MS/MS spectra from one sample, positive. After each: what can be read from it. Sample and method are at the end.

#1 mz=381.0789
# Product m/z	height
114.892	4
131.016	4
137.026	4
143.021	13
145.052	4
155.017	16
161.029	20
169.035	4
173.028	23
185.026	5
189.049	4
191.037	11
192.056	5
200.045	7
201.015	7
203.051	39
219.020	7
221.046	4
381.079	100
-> Tentative composition C15H18NaO10+. This scan alone may not settle the call. (p = 0.84). RT 0.2 min.
Fragment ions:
155.017: C3H7O7+
169.035: C4H9O7+
173.028: C3H9O8+
201.015: C9H6NaO4+
203.051: C6H12NaO6+
221.046: C11H9O5+
381.079: C15H18NaO10+ (precursor)

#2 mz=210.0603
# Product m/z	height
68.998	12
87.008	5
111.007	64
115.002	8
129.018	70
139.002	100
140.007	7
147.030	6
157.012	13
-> [M+NH4]+ of C6H8O7, probably Citric acid, O=C(O)CC(O)(CC(=O)O)C(=O)O. (p = 0.79). RT 0.3 min.
Possible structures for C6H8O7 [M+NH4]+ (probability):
Citric acid, O=C(O)CC(O)(CC(=O)O)C(=O)O (0.79)
other (0.21)
Fragment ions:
68.998: C3HO2+
87.008: C3H3O3+
111.007: C5H3O3+
115.002: C4H3O4+
129.018: C5H5O4+
157.012: C6H5O5+

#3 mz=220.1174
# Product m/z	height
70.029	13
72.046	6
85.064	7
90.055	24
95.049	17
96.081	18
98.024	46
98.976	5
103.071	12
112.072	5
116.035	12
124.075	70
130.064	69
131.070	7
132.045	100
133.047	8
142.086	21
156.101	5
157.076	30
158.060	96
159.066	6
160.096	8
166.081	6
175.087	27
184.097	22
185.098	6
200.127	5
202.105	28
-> [M+H]+ of C9H17NO5, probably pantothenic acid, CC(C)(CO)C(O)C(=O)NCCC(=O)O. (p = 0.82). RT 0.6 min.
Possible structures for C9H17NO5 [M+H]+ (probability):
pantothenic acid, CC(C)(CO)C(O)C(=O)NCCC(=O)O (0.82)
3-[(3,5-dihydroxy-3-methylpentanoyl)amino]propanoic acid, CC(O)(CCO)CC(=O)NCCC(=O)O (0.03)
other (0.15)
Fragment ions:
70.029: C3H4NO+
72.046: C3H6NO+
85.064: C5H9O+
90.055: C3H8NO2+
95.049: C6H7O+
96.081: C6H10N+
98.024: C4H4NO2+
116.035: C4H6NO3+
124.075: C7H10NO+
130.064: C9H8N+
132.045: C8H6NO+
142.086: C7H12NO2+
156.101: C8H14NO2+
160.096: C7H14NO3+
184.097: C9H14NO3+
202.105: C9H16NO4+

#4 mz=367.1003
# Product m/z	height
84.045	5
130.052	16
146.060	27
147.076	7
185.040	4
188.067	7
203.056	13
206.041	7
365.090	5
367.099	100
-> Fragments with one fitting formula: 84.045 C4H6NO+. Commonly read as 84.045 (glutamate or glutamine fragment), though other structures fit. Formula candidates: C11H20N4O8P+ 0.20. RT 0.6 min.

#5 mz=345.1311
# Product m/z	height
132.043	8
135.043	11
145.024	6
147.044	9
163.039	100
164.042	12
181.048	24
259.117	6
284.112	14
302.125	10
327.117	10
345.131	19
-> Formula candidates: C14H21N2O8+ 0.11. RT 1.0 min.

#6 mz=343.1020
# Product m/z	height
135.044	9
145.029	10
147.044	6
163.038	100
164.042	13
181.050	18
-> Likely Caffeic acid hexoside, O=C(C=Cc1ccc(O)c(O)c1)OC1OC(CO)C(O)C(O)C1O or a close isomer (C15H18O9, [M+H]+). (p = 0.79). RT 1.1 min.
Possible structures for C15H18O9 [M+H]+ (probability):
Caffeic acid hexoside, O=C(C=Cc1ccc(O)c(O)c1)OC1OC(CO)C(O)C(O)C1O (0.30)
Caffeic acid 3-glucoside, O=C(O)C=Cc1ccc(O)c(OC2OC(CO)C(O)C(O)C2O)c1 (0.04)
other (0.66)
Fragment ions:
135.044: C8H7O2+
145.029: C9H5O2+
147.044: C9H7O2+
163.038: C9H7O3+
181.050: C9H9O4+

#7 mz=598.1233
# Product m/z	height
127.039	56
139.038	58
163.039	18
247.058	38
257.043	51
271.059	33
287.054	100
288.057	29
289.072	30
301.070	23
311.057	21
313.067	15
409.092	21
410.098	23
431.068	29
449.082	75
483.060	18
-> Formula candidates: C28H24NO14+ 0.10. RT 2.6 min.

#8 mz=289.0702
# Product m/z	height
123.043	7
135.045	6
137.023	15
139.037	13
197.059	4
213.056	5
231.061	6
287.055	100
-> Ion formula C15H13O6+; adduct and structure open. This scan alone may not settle the call. RT 3.0 min.

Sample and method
Source given for the study: food metagenome
Acquired on: maXis
Method: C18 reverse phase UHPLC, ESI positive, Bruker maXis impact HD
Setting: solid material, frozen
Extract: ethanol-water (19:1)
Material: Raspberries_red_raw
Food category: food_source_plant
Data set: GFOP - Food - Beverage - Data set 1
Repository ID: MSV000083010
